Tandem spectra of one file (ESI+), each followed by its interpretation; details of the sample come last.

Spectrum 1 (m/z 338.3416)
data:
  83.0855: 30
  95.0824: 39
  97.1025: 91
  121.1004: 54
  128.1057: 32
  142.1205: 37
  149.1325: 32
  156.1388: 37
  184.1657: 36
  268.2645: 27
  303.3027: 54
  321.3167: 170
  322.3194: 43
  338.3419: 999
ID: Ion formula C22H44NO+; adduct and structure open. A better scan would help confirm this. Retention time: 8.2 min.

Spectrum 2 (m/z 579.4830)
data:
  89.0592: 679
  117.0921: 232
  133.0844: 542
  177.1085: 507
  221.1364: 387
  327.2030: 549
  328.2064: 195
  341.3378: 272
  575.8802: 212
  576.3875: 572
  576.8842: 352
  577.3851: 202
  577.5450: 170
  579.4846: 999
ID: Tentative composition C32H67O8+. A better scan would help confirm this. Retention time: 8.3 min.

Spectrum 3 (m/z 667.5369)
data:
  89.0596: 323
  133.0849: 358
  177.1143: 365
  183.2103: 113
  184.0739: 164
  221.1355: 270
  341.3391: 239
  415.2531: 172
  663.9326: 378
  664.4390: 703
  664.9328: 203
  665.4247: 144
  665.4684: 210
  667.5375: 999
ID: Ion formula C36H75O10+; adduct and structure open. A better scan would help confirm this. Retention time: 8.2 min.

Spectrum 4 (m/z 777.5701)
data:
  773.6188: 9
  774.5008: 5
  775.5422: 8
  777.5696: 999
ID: Tentative composition C40H82NaO12+. This ion alone may not settle the call. Retention time: 8.2 min.

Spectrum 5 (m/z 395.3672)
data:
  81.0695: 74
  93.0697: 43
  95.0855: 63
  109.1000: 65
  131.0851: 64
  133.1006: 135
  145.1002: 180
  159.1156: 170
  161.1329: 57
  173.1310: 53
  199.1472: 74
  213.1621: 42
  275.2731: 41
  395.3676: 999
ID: Tentative composition C29H47+. Class: Steroids and steroid derivatives. Confidence 0.88. Retention time: 8.2 min.
Peak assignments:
81.0695 C6H9+
93.0697 C7H9+
95.0855 C7H11+
109.1000 C8H13+
131.0851 C10H11+
133.1006 C10H13+
145.1002 C11H13+
159.1156 C12H15+
161.1329 C12H17+
199.1472 C15H19+
275.2731 C20H35+
395.3676 precursor
Chance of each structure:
Ikshusterol, CCC(CCC(C)C1CCC2C3C(O)C=C4CC(O)CCC4(C)C3CCC12C)C(C)C as [M+H-2H2O]+ 0.19
Stigmast-4-ene-3,6-diol, CCC(CCC(C)C1CCC2C3CC(O)C4=CC(O)CCC4(C)C3CCC12C)C(C)C as [M+H-2H2O]+ 0.04
CCC(CCC(C)C1CCC2C3C=CC4=CC=CCC4(C)C3CCC12C)C(C)C as [M+H]+ 0.04
other 0.73

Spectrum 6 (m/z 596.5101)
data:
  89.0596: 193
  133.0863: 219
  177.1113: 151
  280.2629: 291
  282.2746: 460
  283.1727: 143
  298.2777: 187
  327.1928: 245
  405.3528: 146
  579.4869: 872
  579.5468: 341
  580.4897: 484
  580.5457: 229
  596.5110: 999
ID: Tentative composition C32H70NO8+. Retention time: 8.3 min.

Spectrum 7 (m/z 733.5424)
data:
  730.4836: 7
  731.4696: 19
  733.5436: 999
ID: Tentative composition C38H78NaO11+. This ion alone may not settle the call. Retention time: 8.2 min.

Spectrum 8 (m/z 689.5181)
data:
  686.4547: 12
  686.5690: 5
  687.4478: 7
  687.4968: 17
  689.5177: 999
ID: Tentative composition C36H74NaO10+. This ion alone may not settle the call. Retention time: 8.3 min.
